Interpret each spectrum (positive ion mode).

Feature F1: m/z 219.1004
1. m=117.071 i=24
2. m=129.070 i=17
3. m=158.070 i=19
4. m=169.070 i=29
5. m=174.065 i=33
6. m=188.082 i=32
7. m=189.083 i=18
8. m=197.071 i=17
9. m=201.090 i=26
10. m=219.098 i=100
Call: Precursor loses H2O to 201.090. Fragments: 201.090 C13H13O2+, 129.070 C10H9+. Tentative composition C13H15O3+. Retention time: 187 s.

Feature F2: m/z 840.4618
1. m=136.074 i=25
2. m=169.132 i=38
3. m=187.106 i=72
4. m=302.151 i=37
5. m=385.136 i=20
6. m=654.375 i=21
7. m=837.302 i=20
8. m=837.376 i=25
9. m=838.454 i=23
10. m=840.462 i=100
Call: Tentative composition C46H62N7O8+. This ion alone may not settle the call. (p = 0.59). Retention time: 192 s.

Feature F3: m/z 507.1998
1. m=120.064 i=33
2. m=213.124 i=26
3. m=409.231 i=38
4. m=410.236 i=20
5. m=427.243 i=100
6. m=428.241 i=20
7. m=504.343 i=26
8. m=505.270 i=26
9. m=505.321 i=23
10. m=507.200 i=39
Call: Precursor loses SO3 to 427.243. By mass alone: 120.064 C4H10NO3+. Retention time: 277 s.

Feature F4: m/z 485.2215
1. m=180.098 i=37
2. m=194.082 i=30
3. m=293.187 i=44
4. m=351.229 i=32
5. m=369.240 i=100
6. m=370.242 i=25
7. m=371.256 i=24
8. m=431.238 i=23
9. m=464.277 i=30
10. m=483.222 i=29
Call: Not annotated. Retention time: 278 s.

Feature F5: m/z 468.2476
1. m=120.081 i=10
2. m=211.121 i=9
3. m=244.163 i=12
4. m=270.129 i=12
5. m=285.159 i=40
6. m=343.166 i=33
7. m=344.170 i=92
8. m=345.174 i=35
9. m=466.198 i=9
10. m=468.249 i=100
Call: Ranked ion formulas (unconfirmed): C26H34N3O5+ 0.21. Retention time: 219 s.

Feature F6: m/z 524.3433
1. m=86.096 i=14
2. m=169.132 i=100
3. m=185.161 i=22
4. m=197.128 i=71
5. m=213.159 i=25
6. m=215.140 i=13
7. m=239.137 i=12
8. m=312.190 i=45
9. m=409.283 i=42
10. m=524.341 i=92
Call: Fragments: 312.190 C15H26N3O4+, 239.137 C12H19N2O3+, 213.159 C11H21N2O2+, 197.128 C10H17N2O2+, 169.132 C9H17N2O+, 86.096 C5H12N+. Tentative composition C26H46N5O6+. (p = 0.57). Retention time: 229 s.
Candidates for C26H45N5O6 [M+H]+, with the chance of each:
- CC(C)CC(NC(=O)C(N)C(C)C)C(=O)N1CCCC1C(=O)NC(C(=O)N1CCCC1C(=O)O)C(C)C, p=21%
- other, p=79%

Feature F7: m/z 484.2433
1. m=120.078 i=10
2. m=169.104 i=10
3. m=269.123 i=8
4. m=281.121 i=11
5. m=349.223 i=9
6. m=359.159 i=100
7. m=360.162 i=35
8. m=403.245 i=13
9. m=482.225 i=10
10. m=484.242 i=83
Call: Tentative composition C26H39NNaO4S+. Possibly formed in the source. Retention time: 234 s.

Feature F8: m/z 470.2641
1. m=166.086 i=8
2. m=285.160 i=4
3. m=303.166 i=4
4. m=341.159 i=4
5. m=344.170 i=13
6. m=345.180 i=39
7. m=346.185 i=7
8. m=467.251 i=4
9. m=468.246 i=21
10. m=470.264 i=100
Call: Ranked ion formulas (unconfirmed): C26H36N3O5+ 0.17. Retention time: 226 s.

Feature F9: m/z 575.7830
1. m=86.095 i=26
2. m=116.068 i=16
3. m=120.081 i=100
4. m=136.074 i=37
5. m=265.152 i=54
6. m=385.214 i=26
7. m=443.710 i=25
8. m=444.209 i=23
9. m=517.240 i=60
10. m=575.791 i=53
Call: By mass alone: 86.095 C5H12N+. Commonly read as 86.095 (leucine or isoleucine immonium), though other structures fit. Retention time: 201 s.

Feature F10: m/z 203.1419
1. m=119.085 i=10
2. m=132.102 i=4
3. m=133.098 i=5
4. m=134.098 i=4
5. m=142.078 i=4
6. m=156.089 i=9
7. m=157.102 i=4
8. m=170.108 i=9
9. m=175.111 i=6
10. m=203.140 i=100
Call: Precursor loses C2H4 to 175.111. Peaks explained: 175.111 C12H15O+, 157.102 C12H13+, 119.085 C9H11+. Tentative composition C14H19O+. Retention time: 271 s.

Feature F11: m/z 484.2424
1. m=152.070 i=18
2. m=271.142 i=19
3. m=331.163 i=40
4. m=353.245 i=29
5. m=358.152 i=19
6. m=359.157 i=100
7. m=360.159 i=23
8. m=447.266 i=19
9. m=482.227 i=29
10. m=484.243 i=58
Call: Tentative composition C26H34N3O6+. This spectrum alone may not be enough to confirm it. (p = 0.57). Retention time: 271 s.

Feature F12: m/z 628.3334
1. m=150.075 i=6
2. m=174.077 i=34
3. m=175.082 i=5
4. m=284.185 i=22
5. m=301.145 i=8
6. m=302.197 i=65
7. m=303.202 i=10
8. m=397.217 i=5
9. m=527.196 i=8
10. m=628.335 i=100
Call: Ranked ion formulas (unconfirmed): C31H50NO12+ 0.10. Retention time: 293 s.

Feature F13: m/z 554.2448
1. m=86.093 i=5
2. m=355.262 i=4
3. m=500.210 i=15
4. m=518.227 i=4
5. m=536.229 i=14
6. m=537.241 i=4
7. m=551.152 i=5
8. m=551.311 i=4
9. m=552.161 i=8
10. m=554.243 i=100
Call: Precursor loses 2 H2O to 518.227, 3 H2O to 500.210. Retention time: 279 s.

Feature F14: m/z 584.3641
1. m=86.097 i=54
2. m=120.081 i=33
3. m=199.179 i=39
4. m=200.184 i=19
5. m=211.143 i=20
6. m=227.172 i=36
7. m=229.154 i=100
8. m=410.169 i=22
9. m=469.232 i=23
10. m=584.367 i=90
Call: By mass alone: 120.081 C8H10N+, 86.097 C5H12N+. Commonly read as 120.081 (phenylalanine immonium), 86.097 (leucine or isoleucine immonium), though other structures fit. Retention time: 194 s.

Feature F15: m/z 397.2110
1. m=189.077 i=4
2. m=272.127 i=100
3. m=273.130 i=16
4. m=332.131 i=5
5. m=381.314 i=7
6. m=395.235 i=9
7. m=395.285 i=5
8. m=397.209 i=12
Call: Tentative composition C23H29N2O4+. A better scan would help confirm this. (p = 0.81). Retention time: 299 s.

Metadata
Organism: Mus musculus
Acquired on: maXis
Preparation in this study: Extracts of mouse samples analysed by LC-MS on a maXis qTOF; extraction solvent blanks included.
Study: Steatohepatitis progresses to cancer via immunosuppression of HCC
